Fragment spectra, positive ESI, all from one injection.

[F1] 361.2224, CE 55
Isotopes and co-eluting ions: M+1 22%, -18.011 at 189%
55.9194; I=8
68.9979; I=13 (C3HO2+)
104.9629; I=10
129.0186; I=100 (C5H5O4+)
139.0029; I=14
145.8844; I=9
268.7026; I=9
284.8231; I=11
304.8782; I=21
Call: [M+H]+ of C18H32O7; probably Tributyl citrate, CCCCOC(=O)CC(O)(CC(=O)OCCCC)C(=O)OCCCC or a near isomer. A better scan would help confirm this. tR 0.1 min.
Chance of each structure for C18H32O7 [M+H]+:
Tributyl citrate, CCCCOC(=O)CC(O)(CC(=O)OCCCC)C(=O)OCCCC: 0.31
tris(2-methylpropyl) 2-hydroxypropane-1,2,3-tricarboxylate, CC(C)COC(=O)CC(O)(CC(=O)OCC(C)C)C(=O)OCC(C)C: 0.07
CCCCCOC(=O)CC(O)(CC(=O)OCC)C(=O)OCCCCC: 0.03
not listed: 0.59

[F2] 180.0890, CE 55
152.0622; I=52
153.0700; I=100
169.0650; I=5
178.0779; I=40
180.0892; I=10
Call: The ion is C14H11+. The selected precursor is its M+1 isotope peak. The spectrum may be mixed. tR 0.1 min.

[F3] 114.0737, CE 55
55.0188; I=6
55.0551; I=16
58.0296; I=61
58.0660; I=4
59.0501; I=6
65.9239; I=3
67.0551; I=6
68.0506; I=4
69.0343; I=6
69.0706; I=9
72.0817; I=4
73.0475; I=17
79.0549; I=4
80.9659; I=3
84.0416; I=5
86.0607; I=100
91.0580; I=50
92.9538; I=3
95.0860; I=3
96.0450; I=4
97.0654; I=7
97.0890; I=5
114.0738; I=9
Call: No formula scored well. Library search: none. The spectrum may be mixed. tR 0.1 min.

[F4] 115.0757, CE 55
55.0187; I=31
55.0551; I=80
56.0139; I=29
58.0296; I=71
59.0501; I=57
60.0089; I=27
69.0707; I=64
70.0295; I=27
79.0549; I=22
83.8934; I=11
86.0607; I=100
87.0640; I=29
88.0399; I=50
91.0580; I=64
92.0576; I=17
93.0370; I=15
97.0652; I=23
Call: Tentative composition C6H11O2+. Some main peaks are unassigned, so the spectrum may be mixed. The spectrum may be mixed. tR 0.1 min.

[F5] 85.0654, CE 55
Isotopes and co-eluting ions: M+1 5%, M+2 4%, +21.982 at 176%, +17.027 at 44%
57.0343; I=22 (C3H5O+ loss of C2H4)
57.0707; I=30 (C4H9+ loss of CO)
65.0393; I=18
67.0550; I=74 (C5H7+ loss of H2O)
68.0398; I=8
69.0343; I=33 (C4H5O+ loss of CH4)
85.0655; I=100 (precursor)
Call: Ion C5H9O+, likely [M+H]+ of C5H8O; structure open. tR 0.1 min.
Chance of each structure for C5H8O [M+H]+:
pent-3-en-2-one, CC=CC(C)=O: 0.21
Ethyl vinyl ketone, C=CC(=O)CC: 0.09
1-methylbicyclo[1.1.0]butan-2-ol, CC12CC1C2O: 0.08
4-Penten-2-one, C=CCC(C)=O: 0.07
2-methylbicyclo[1.1.0]butan-1-ol, CC1C2CC12O: 0.07
not listed: 0.48

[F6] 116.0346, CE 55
55.0187; I=25 (C3H3O+ loss of CH3NO2)
55.0551; I=60
56.0140; I=27 (C2H2NO+ loss of C2H4O2)
59.0501; I=21
59.9025; I=14
60.0089; I=57 (CH2NO2+ loss of C3H4O)
60.0453; I=16 (C2H6NO+ loss of C2O2)
62.9822; I=15
63.0125; I=18
69.0707; I=33
70.0295; I=46 (C3H4NO+ loss of CH2O2)
75.0268; I=17
85.0291; I=20
88.0398; I=100 (C3H6NO2+ loss of CO)
93.0372; I=21
110.8788; I=16
116.0347; I=87 (precursor)
Call: Ion C4H6NO3+, likely [M+H]+ of C4H5NO3; structure open. tR 0.1 min.
Chance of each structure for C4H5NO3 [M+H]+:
N-Hydroxysuccinimide, O=C1CCC(=O)N1O: 0.26
5-hydroxyiminooxolan-2-one, O=C1CCC(=NO)O1: 0.03
not listed: 0.71

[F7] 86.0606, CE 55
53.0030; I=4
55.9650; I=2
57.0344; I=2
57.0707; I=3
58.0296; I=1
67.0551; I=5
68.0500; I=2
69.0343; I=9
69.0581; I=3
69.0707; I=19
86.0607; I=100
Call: Ion C4H8NO+, likely [M+H]+ of C4H7NO; structure open. tR 0.1 min.

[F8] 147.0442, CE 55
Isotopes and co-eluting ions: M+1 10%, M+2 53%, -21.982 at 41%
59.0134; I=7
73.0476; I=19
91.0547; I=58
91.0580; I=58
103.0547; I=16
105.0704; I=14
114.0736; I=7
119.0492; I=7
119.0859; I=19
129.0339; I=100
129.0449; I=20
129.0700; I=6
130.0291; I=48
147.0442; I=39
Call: The ion is C9H7O2+. tR 0.1 min.

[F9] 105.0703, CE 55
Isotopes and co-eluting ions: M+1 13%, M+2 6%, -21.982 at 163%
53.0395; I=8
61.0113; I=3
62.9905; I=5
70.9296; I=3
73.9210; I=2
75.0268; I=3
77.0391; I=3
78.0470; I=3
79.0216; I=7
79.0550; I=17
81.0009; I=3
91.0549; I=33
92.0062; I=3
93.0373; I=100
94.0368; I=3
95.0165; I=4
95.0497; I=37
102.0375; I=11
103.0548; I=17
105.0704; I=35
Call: The ion is C8H9+. Possibly formed in the source. Some main peaks are unassigned, so the spectrum may be mixed. tR 0.1 min.

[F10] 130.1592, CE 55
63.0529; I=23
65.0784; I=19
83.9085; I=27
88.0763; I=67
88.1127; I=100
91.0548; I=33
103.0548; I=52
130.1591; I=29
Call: The ion is C8H20N+. The spectrum may be mixed. tR 0.2 min.

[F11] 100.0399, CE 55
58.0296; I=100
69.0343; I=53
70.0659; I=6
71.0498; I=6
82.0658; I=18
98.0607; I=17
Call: Precursor loses C2H2O to 58.0296. Low-mass fragments fit 69.0343 C4H5O+. No formula scored well. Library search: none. The spectrum may be mixed. tR 0.2 min.

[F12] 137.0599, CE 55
67.0552; I=41 (C5H7+ loss of C3H2O2)
69.0344; I=11 (C4H5O+ loss of C4H4O)
79.0551; I=13 (C6H7+ loss of C2H2O2)
81.0706; I=78 (C6H9+ loss of C2O2)
91.0550; I=40 (C7H7+ loss of CH2O2)
93.0707; I=27 (C7H9+ loss of CO2)
95.0499; I=32 (C6H7O+ loss of C2H2O)
95.0862; I=100
107.0861; I=12
108.0127; I=12
109.0113; I=32
109.0654; I=10 (C7H9O+ loss of CO)
119.0498; I=11 (C8H7O+ loss of H2O)
121.8923; I=9
122.0732; I=12
Call: Ion C8H9O2+, likely [M+H]+ of C8H8O2; structure open. The spectrum may be mixed. tR 0.2 min.
Chance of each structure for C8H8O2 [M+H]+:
Phenylacetic acid, O=C(O)Cc1ccccc1: 0.10
4-Hydroxyphenylacetaldehyde, O=CCc1ccc(O)cc1: 0.04
not listed: 0.86

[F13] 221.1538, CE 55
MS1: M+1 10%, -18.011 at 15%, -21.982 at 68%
55.0552; I=18 (C4H7+)
57.0708; I=25 (C4H9+)
67.0552; I=43 (C5H7+)
69.0708; I=22 (C5H9+)
71.0016; I=17
71.0499; I=17 (C4H7O+)
73.0477; I=43
79.0549; I=15 (C6H7+)
81.0707; I=60 (C6H9+)
91.0551; I=28 (C7H7+)
91.0581; I=100
93.0706; I=36 (C7H9+)
95.0498; I=21 (C6H7O+)
95.0862; I=48 (C7H11+)
105.0705; I=32 (C8H9+)
107.0861; I=47 (C8H11+)
109.0651; I=19 (C7H9O+)
109.1016; I=35 (C8H13+)
111.0809; I=31 (C7H11O+)
119.0860; I=37 (C9H11+)
121.0650; I=34 (C8H9O+)
121.1017; I=23 (C9H13+)
122.0796; I=13
123.1172; I=22 (C9H15+ loss of C5H6O2)
133.1016; I=33 (C10H13+ loss of C4H8O2)
178.8074; I=14
180.0368; I=15
204.2166; I=18
Call: The ion is C14H21O2+. tR 0.2 min.

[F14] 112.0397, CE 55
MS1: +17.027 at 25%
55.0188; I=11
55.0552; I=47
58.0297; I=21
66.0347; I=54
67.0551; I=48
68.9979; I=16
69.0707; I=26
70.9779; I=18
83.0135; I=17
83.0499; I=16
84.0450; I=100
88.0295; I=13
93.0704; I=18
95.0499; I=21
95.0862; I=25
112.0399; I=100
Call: Ion C5H6NO2+, likely [M+H]+ of C5H5NO2; structure open. tR 0.2 min.

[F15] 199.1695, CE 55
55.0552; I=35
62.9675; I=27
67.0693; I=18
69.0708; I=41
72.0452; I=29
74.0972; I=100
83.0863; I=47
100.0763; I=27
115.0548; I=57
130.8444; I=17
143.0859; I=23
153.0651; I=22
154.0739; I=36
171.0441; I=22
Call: Tentative composition C12H23O2+. Some main peaks are unassigned, so the spectrum may be mixed. The spectrum may be mixed. tR 0.2 min.

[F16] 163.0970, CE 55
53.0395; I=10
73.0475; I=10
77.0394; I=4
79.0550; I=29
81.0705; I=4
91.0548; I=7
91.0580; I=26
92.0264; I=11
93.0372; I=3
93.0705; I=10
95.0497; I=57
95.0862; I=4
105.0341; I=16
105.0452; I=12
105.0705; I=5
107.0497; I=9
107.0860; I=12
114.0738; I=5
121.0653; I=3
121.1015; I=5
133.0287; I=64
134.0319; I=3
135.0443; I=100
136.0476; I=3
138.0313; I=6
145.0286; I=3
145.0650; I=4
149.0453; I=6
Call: Low-mass fragments fit 105.0452 C6H5N2+. No formula scored well. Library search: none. The spectrum may be mixed. tR 0.2 min.

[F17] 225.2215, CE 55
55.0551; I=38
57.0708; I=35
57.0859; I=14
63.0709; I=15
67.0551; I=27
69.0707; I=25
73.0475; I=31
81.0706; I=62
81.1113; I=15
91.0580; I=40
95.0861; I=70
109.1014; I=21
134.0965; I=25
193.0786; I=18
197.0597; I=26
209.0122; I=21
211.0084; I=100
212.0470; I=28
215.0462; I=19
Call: Ion C15H29O+, likely [M+H]+ of C15H28O; structure open. The spectrum may be mixed. tR 0.2 min.

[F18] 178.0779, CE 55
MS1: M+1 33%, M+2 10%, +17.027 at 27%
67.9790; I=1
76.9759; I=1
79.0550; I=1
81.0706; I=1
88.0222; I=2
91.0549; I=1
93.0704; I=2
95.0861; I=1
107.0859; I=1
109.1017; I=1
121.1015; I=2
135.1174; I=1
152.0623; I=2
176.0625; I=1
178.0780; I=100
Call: No formula scored well. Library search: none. tR 0.2 min.

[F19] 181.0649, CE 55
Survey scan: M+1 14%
152.0623; I=47 (C12H8+•)
153.0701; I=100 (C12H9+ loss of CO)
154.0735; I=4
169.0650; I=3
179.0813; I=3
181.0650; I=96 (precursor)
Call: Ion C13H9O+, likely [M+H]+ of C13H8O; structure open. tR 0.2 min.
Chance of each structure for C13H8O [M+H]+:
Fluorenone, O=C1c2ccccc2-c2ccccc21: 0.22
Phenalen-1-one, O=C1C=Cc2cccc3cccc1c23: 0.09
2-phenylbicyclo[4.1.0]hepta-1(6),2,4-trien-7-one, O=c1c2cccc(-c3ccccc3)c12: 0.03
not listed: 0.66

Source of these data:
Sample origin: Bacteroides fragilis
Acquired on: Thermo Q-Exactive HF
This injection: treatment: 13C-labelled inulin tracer; time: 24 h; strain: ATCC 25285; method: Fmoc-derivatization-LC-HRMS; material: microbial cells; sample source: Bacteroides fragilis cells
Title: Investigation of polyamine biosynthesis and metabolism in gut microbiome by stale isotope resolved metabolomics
